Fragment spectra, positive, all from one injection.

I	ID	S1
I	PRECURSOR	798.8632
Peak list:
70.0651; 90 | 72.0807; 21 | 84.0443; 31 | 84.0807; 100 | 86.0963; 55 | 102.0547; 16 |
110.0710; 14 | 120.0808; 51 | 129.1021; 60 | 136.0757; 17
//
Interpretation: Small ions: 136.0757 C8H10NO+, 129.1021 C6H13N2O+, 120.0808 C8H10N+, 86.0963 C5H12N+, 84.0807 C5H10N+, 84.0443 C4H6NO+, 72.0807 C4H10N+, 70.0651 C4H8N+. Formula: undetermined. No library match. Observed at 5.4 min.

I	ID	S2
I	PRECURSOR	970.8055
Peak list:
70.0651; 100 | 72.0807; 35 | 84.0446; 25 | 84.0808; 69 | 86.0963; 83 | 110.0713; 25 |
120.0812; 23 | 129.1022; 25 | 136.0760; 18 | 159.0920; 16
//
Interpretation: Small ions: 129.1022 C6H13N2O+, 120.0812 C8H10N+, 110.0713 C5H8N3+, 86.0963 C5H12N+, 84.0808 C5H10N+, 84.0446 C4H6NO+, 72.0807 C4H10N+, 70.0651 C4H8N+. Formula: undetermined. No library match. Observed at 5.7 min.

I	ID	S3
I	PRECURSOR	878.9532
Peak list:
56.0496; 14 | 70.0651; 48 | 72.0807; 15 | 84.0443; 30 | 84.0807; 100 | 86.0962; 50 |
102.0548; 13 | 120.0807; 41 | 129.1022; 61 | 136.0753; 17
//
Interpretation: Small ions: 136.0753 C8H10NO+, 129.1022 C6H13N2O+, 120.0807 C8H10N+, 86.0962 C5H12N+, 84.0807 C5H10N+, 84.0443 C4H6NO+, 72.0807 C4H10N+, 70.0651 C4H8N+. Formula: undetermined. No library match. Observed at 5.4 min.

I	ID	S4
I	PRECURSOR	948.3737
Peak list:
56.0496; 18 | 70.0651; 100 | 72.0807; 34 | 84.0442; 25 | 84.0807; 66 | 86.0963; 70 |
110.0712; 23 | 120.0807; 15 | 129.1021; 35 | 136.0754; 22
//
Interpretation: Small ions: 136.0754 C8H10NO+, 129.1021 C6H13N2O+, 110.0712 C5H8N3+, 86.0963 C5H12N+, 84.0807 C5H10N+, 84.0442 C4H6NO+, 72.0807 C4H10N+, 70.0651 C4H8N+. Formula: undetermined. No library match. Observed at 5.7 min.

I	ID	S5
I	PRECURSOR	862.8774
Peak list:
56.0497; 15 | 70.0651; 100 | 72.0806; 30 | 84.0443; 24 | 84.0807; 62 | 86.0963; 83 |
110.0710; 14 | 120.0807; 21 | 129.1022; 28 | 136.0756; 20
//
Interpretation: Small ions: 136.0756 C8H10NO+, 129.1022 C6H13N2O+, 120.0807 C8H10N+, 86.0963 C5H12N+, 84.0807 C5H10N+, 84.0443 C4H6NO+, 72.0806 C4H10N+, 70.0651 C4H8N+. Formula: undetermined. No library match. Observed at 5.7 min.

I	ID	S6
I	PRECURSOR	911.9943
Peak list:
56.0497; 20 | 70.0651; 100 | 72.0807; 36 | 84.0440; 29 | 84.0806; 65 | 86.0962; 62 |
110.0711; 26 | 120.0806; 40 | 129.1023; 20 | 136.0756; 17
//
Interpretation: Small ions: 129.1023 C6H13N2O+, 120.0806 C8H10N+, 110.0711 C5H8N3+, 86.0962 C5H12N+, 84.0806 C5H10N+, 84.0440 C4H6NO+, 72.0807 C4H10N+, 70.0651 C4H8N+. Formula: undetermined. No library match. Observed at 5.4 min.

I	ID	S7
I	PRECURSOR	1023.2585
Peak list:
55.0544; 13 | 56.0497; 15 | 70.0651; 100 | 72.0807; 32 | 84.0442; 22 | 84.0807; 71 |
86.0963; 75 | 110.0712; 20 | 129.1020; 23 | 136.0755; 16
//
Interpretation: Small ions: 136.0755 C8H10NO+, 129.1020 C6H13N2O+, 110.0712 C5H8N3+, 86.0963 C5H12N+, 84.0807 C5H10N+, 84.0442 C4H6NO+, 72.0807 C4H10N+, 70.0651 C4H8N+. Formula: undetermined. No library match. Observed at 5.6 min.

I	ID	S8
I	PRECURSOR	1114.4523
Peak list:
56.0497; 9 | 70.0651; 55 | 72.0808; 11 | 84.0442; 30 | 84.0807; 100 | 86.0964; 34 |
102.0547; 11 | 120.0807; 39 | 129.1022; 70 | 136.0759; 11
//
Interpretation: Small ions: 129.1022 C6H13N2O+, 120.0807 C8H10N+, 102.0547 C4H8NO2+, 86.0964 C5H12N+, 84.0807 C5H10N+, 84.0442 C4H6NO+, 72.0808 C4H10N+, 70.0651 C4H8N+. Formula: undetermined. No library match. Observed at 5.4 min.

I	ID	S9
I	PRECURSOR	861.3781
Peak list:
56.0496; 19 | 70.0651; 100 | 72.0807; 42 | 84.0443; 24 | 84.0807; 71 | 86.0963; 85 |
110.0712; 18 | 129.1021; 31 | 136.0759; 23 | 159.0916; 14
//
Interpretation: Small ions: 136.0759 C8H10NO+, 129.1021 C6H13N2O+, 86.0963 C5H12N+, 84.0807 C5H10N+, 84.0443 C4H6NO+, 72.0807 C4H10N+, 70.0651 C4H8N+, 56.0496 C3H6N+. Formula: undetermined. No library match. Observed at 5.5 min.

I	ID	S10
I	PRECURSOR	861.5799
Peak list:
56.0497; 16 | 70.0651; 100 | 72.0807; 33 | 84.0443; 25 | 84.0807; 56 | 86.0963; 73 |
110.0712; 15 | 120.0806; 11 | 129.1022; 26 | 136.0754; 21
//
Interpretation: Small ions: 136.0754 C8H10NO+, 129.1022 C6H13N2O+, 86.0963 C5H12N+, 84.0807 C5H10N+, 84.0443 C4H6NO+, 72.0807 C4H10N+, 70.0651 C4H8N+, 56.0497 C3H6N+. Formula: undetermined. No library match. Observed at 5.6 min.

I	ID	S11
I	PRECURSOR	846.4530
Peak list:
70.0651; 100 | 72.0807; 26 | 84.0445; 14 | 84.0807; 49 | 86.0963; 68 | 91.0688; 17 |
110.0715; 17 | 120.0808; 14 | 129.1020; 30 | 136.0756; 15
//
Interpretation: Small ions: 136.0756 C8H10NO+, 129.1020 C6H13N2O+, 120.0808 C8H10N+, 86.0963 C5H12N+, 84.0807 C5H10N+, 84.0445 C4H6NO+, 72.0807 C4H10N+, 70.0651 C4H8N+. Formula: undetermined. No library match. Observed at 5.5 min.

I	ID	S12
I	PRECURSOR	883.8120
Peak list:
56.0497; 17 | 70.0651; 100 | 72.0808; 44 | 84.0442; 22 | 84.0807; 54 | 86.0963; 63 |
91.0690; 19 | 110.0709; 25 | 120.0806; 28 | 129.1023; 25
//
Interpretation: Small ions: 129.1023 C6H13N2O+, 120.0806 C8H10N+, 110.0709 C5H8N3+, 86.0963 C5H12N+, 84.0807 C5H10N+, 84.0442 C4H6NO+, 72.0808 C4H10N+, 70.0651 C4H8N+. Formula: undetermined. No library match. Observed at 5.5 min.

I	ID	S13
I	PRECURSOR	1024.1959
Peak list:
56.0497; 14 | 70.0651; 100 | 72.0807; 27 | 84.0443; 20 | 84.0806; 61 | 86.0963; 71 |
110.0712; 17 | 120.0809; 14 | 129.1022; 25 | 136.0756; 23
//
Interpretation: Small ions: 136.0756 C8H10NO+, 129.1022 C6H13N2O+, 110.0712 C5H8N3+, 86.0963 C5H12N+, 84.0806 C5H10N+, 84.0443 C4H6NO+, 72.0807 C4H10N+, 70.0651 C4H8N+. Formula: undetermined. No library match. Observed at 5.6 min.

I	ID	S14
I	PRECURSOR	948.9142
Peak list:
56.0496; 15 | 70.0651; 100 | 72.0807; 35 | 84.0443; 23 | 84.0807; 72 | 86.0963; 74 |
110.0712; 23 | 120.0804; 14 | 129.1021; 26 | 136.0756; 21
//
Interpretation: Small ions: 136.0756 C8H10NO+, 129.1021 C6H13N2O+, 110.0712 C5H8N3+, 86.0963 C5H12N+, 84.0807 C5H10N+, 84.0443 C4H6NO+, 72.0807 C4H10N+, 70.0651 C4H8N+. Formula: undetermined. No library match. Observed at 5.6 min.

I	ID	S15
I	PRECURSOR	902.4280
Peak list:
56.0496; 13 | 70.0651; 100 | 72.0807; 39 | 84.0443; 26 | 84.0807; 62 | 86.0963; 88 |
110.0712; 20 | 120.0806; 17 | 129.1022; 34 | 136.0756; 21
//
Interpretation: Small ions: 136.0756 C8H10NO+, 129.1022 C6H13N2O+, 110.0712 C5H8N3+, 86.0963 C5H12N+, 84.0807 C5H10N+, 84.0443 C4H6NO+, 72.0807 C4H10N+, 70.0651 C4H8N+. Formula: undetermined. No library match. Observed at 5.6 min.

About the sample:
Organism or sample type: Mus musculus
MS platform: Q Exactive
Run details: material: kidney; genotype: wild type; extract: 70% methanol
Dataset: BAAT knockout mouse metabolome
Keywords: Mouse, bile acid, BAAT
Accession: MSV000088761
